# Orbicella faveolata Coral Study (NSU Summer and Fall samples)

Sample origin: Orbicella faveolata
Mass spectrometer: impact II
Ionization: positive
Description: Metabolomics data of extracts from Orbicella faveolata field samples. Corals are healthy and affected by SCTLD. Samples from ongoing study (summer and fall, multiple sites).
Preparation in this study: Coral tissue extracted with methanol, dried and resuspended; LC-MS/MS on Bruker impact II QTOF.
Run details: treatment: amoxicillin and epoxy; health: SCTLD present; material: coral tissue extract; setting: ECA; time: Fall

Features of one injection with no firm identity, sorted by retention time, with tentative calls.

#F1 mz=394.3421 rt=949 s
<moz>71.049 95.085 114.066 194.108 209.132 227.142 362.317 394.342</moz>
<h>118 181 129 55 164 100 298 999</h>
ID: Candidate ion formulas, none certain: C23H44N3O2+ (88% of fragment height). Top candidate: [M+H]+ of C23H43N3O2. If C23H44N3O2+: assigned ions: 362.317 C22H40N3O+, 209.132 C16H17+, 114.066 C4H8N3O+, 95.085 C7H11+, 71.049 C4H7O+. Mass differences fit CH4O to 362.317.

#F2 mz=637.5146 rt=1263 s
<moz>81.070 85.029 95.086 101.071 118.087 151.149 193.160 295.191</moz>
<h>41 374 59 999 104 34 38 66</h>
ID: Candidate ion formulas, none certain: C37H69N2O6+ (100% of fragment height). By mass alone: 118.087 C5H12NO2+, 101.071 C4H9N2O+, 95.086 C7H11+, 85.029 C4H5O2+.

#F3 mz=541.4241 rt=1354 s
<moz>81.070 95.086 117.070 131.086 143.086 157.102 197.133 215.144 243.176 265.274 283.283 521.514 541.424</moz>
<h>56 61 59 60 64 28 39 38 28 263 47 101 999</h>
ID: By mass alone: 157.102 C12H13+, 143.086 C11H11+, 131.086 C10H11+, 117.070 C9H9+, 95.086 C7H11+, 81.070 C6H9+.

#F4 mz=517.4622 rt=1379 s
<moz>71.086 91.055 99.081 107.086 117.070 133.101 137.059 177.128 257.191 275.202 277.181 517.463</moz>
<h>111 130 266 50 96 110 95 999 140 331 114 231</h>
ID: By mass alone: 133.101 C10H13+, 117.070 C9H9+, 99.081 C6H11O+, 91.055 C7H7+, 71.086 C5H11+.

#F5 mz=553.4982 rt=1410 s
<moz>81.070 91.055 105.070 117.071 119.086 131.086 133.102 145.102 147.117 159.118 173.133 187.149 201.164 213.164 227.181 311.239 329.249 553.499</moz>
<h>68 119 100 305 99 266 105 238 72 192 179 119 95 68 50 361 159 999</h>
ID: Candidate ion formulas, none certain: C38H65O2+ (85% of fragment height). If C38H65O2+: peaks explained: 329.249 C22H33O2+, 311.239 C22H31O+, 213.164 C16H21+, 201.164 C15H21+, 187.149 C14H19+, 159.118 C12H15+, 147.117 C11H15+, 145.102 C11H13+, 131.086 C10H11+, 119.086 C9H11+, 117.071 C9H9+, 105.070 C8H9+, 91.055 C7H7+, 81.070 C6H9+.
